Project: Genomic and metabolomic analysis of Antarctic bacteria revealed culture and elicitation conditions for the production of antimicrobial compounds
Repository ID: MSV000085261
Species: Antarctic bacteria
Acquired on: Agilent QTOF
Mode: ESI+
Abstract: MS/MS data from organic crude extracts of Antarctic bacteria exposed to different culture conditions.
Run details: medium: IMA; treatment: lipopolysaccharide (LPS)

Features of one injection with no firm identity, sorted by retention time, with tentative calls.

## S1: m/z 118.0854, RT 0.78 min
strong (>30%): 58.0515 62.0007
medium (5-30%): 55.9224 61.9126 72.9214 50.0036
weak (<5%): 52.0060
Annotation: Best ion formula, uncertain: C5H12NO2+. Much of the strong signal is not assigned to this ion.

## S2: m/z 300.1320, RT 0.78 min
strong (>30%): 77.0229 [C2H5O3+]
medium (5-30%): 51.0117 91.0347 65.0248 92.0311 119.0361
weak (<5%): 111.9249 93.0398 167.0367 66.0313 67.0240 58.0167 207.0446 52.0162 118.0418 78.0242 52.9296 136.0471
Annotation: Likely formula C16H17N3O3 ([M+H]+, ion C16H18N3O3+). This scan alone may not settle the call.

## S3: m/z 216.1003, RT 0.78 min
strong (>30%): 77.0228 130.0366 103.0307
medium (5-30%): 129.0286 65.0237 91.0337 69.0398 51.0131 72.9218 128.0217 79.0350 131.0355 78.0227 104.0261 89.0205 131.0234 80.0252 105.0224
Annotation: Best ion formula, uncertain: C13H14NO2+. This scan alone may not settle the call. Much of the strong signal is not assigned to this ion.

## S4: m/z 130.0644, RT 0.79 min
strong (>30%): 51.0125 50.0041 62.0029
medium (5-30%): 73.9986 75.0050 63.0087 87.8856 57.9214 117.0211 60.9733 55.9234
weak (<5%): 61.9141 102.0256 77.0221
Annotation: Best ion formula, uncertain: C9H8N+. Possibly formed in the source. Much of the strong signal is not assigned to this ion.

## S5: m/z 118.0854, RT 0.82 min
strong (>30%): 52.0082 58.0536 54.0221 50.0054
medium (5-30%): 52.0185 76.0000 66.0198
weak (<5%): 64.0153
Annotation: Best ion formula, uncertain: C5H12NO2+. This scan alone may not settle the call. Much of the strong signal is not assigned to this ion.

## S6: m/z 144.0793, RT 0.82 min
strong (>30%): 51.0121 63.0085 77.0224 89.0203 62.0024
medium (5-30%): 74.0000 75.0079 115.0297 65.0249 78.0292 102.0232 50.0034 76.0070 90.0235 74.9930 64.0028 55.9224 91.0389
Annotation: Best ion formula, uncertain: C10H10N+. This scan alone may not settle the call. Much of the strong signal is not assigned to this ion.

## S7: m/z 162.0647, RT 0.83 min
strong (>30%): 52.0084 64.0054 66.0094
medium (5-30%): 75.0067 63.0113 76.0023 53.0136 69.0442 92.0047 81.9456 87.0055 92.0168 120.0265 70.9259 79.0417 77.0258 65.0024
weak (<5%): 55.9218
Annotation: Best ion formula, uncertain: C8H8N3O+. This scan alone may not settle the call. Much of the strong signal is not assigned to this ion.

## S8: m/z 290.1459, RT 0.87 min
strong (>30%): 65.0361 55.0170 [C3H3O+] 93.0296 120.0491 51.0206 145.0728 [C7H10N2Na+] 86.0166 55.9324 161.0818 146.0586 70.0247 [CH5NNaO+]
medium (5-30%): 182.0703 156.0524 [C7H7N3Na+] 53.0354 96.8635 117.0262 109.0212
weak (<5%): 126.9737
Annotation: Best ion formula, uncertain: C13H21N3NaO3+. Another ion of the same compound would help confirm this.

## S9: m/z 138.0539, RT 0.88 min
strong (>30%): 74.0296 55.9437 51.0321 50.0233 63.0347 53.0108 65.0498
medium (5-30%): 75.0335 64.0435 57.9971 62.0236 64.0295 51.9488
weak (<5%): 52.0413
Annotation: The ion is C7H8NO2+. Much of the strong signal is not assigned to this ion.

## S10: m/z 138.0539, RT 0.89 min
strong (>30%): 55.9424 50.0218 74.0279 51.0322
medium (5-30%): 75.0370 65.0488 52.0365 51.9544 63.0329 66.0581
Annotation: The ion is C7H8NO2+. Much of the strong signal is not assigned to this ion.

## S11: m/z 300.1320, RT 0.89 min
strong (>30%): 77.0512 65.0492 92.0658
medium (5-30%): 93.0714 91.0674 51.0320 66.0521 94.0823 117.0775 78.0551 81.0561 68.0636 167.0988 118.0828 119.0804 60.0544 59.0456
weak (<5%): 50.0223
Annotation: Best ion formula, uncertain: C16H18N3O3+. This scan alone may not settle the call. Much of the strong signal is not assigned to this ion.

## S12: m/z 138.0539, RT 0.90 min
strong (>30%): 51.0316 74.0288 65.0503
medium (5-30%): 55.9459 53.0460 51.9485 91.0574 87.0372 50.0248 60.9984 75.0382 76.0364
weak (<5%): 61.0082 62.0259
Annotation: The ion is C7H8NO2+. Much of the strong signal is not assigned to this ion.

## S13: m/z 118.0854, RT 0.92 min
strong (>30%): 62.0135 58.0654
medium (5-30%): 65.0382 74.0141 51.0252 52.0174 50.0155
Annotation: Best ion formula, uncertain: C5H12NO2+. This scan alone may not settle the call. Much of the strong signal is not assigned to this ion.

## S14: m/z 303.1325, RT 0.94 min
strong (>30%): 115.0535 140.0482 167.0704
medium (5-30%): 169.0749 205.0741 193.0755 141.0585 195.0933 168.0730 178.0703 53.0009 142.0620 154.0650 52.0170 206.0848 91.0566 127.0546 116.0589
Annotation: Small ions: 127.0546 C10H7+, 52.0170 C3H2N+.

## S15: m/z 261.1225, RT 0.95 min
strong (>30%): 77.0238 [C2H5O3+] 70.0517 107.0255
medium (5-30%): 65.0247 [CH5O3+] 51.0132 91.0357 55.0065 78.0281 68.0343 92.0376 55.0301 [C2H3N2+] 53.0288
weak (<5%): 69.0306 98.0415 67.0266 110.0403 126.9998 79.0404
Annotation: [M+H]+ of C14H16N2O3; probably cyclo(tyrosyl-prolyl), O=C1NC(Cc2ccc(O)cc2)C(=O)N2CCCC12 or a near isomer. This scan alone may not settle the call.
Ranked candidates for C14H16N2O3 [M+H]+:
- cyclo(tyrosyl-prolyl), O=C1NC(Cc2ccc(O)cc2)C(=O)N2CCCC12: 86%
- none of these: 14%
